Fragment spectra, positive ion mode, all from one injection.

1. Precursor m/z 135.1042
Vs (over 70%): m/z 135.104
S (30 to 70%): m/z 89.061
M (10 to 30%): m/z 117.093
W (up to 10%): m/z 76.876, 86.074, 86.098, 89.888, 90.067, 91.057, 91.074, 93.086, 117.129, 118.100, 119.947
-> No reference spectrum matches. No confident formula. Losses from the precursor: H2O to 117.093. By mass alone: 118.100 C4H12N3O+, 89.061 C4H9O2+, 86.098 C5H12N+. RT 0.9 min.

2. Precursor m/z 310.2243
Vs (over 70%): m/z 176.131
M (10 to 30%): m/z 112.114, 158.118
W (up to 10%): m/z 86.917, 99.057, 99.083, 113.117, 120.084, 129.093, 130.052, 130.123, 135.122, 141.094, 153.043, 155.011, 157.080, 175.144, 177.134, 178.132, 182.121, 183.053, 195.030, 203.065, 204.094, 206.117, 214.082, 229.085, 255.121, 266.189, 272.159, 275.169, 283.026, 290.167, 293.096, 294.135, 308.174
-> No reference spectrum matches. Formula candidates: C14H32NO6+, score 0.31. By mass alone: 112.114 C7H14N+. RT 0.9 min.

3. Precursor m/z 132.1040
Vs (over 70%): m/z 86.098 [C5H12N+ (CH2O2 lost)], 132.103 [precursor]
M (10 to 30%): m/z 113.060, 115.077 [C6H11O2+ (NH3 lost)]
W (up to 10%): m/z 81.938, 85.029, 87.043, 87.097, 96.096, 97.069, 113.079, 113.965, 114.041, 114.064, 116.077, 118.967, 130.070
-> Likely formula C6H13NO2 ([M+H]+, ion C6H14NO2+). Class: Carboxylic acids and derivatives. A better scan would help confirm this. (p = 0.85). RT 0.9 min.
Structure candidates for C6H13NO2 [M+H]+, most likely first: Leucine, CC(C)CC(N)C(=O)O: 19%; Isoleucine, CCC(C)C(N)C(=O)O: 4%; none of these: 77%

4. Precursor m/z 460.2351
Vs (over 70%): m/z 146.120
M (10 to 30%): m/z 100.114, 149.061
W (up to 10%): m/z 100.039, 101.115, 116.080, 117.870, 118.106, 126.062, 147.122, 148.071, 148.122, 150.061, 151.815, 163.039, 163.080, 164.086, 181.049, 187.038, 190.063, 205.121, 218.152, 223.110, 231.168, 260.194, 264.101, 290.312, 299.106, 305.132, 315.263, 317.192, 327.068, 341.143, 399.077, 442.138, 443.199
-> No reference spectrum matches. No confident formula. By mass alone: 146.120 C7H16NO2+, 100.114 C6H14N+. RT 0.9 min.

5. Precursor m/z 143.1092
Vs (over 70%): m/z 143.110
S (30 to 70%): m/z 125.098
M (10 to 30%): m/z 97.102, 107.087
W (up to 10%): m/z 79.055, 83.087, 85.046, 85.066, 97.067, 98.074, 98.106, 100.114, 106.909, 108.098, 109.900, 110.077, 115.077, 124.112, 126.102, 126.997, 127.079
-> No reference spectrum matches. No confident formula. Losses from the precursor: H2O to 125.098, 2 H2O to 107.087. By mass alone: 97.102 C7H13+, 83.087 C6H11+. RT 0.8 min.

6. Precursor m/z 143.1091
Vs (over 70%): m/z 125.098 [C8H13O+ (H2O lost)], 143.109 [precursor]
M (10 to 30%): m/z 107.087 [C8H11+ (2 H2O lost)]
W (up to 10%): m/z 83.087, 84.961, 85.068, 97.066 [C6H9O+ (C2H6O lost)], 97.104 [C7H13+ (CH2O2 lost)], 98.069, 98.106, 99.089, 100.117, 107.024, 108.036, 119.849, 126.102, 131.038
-> Likely formula C8H14O2 ([M+H]+, ion C8H15O2+). A better scan would help confirm this. (p = 0.88). RT 0.9 min.
Structure candidates for C8H14O2 [M+H]+, most likely first: CCCC1CCCC(=O)O1: 7%; gamma-Octanolactone, CCCCC1CCC(=O)O1: 3%; none of these: 90%

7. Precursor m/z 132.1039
Vs (over 70%): m/z 86.097 [C5H12N+ (CH2O2 lost)], 132.105 [precursor]
M (10 to 30%): m/z 87.101, 98.992, 113.062, 115.078 [C6H11O2+ (NH3 lost)], 127.055
W (up to 10%): m/z 87.941, 95.088, 105.069, 109.041, 116.071 [C5H10NO2+ (CH4 lost)]
-> Likely formula C6H13NO2 ([M+H]+, ion C6H14NO2+). Class: Carboxylic acids and derivatives. A better scan would help confirm this. (p = 0.85). RT 1.0 min.
Structure candidates for C6H13NO2 [M+H]+, most likely first: Leucine, CC(C)CC(N)C(=O)O: 19%; Isoleucine, CCC(C)C(N)C(=O)O: 4%; none of these: 77%

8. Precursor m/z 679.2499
Vs (over 70%): m/z 365.141
S (30 to 70%): m/z 337.108, 366.143
M (10 to 30%): m/z 258.050, 293.001, 322.008, 336.176, 338.104, 387.003, 479.554, 492.587, 605.137
W (up to 10%): m/z 136.069, 169.094, 214.897, 232.109 [C12H14N3O2+], 244.164, 266.991, 276.113, 285.113, 289.088, 301.145, 313.107, 367.130, 373.068, 389.129, 434.261, 452.513, 467.168, 472.165, 508.154, 522.131, 529.071, 535.547, 561.090, 677.217
-> Best ion formula, uncertain: C35H35N8O5S+. (p = 0.57). RT 0.8 min.
Structure candidates for C35H34N8O5S [M+H]+, most likely first: [C-]#[N+]C(=Cc1cc2c(s1)-c1ccc(N(C)CCOC(=O)NCc3ccc(COc4nc(N)nc5nc[nH]c45)cc3)cc1C2(C)C)C(=O)OC: 20%; COC(=O)C(C#N)=Cc1cc2c(s1)-c1ccc(N(C)CCOC(=O)NCc3ccc(COc4nc(N)nc5nc[nH]c45)cc3)cc1C2(C)C: 6%; none of these: 74%

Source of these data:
Source: Homo sapiens
Instrument: maXis
Preparation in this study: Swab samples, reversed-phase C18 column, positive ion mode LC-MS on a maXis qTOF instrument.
Study design: Skin and body-site metabolomes of human volunteers (surfers) sampled at several body sites. Each volunteer was swabbed at up to nine body sites, allowing comparison of metabolite profiles between body sites.
Method: C18 column, positive mode, maXis
Material: swab, mouth
Dataset: Surferbiome Morocco
MassIVE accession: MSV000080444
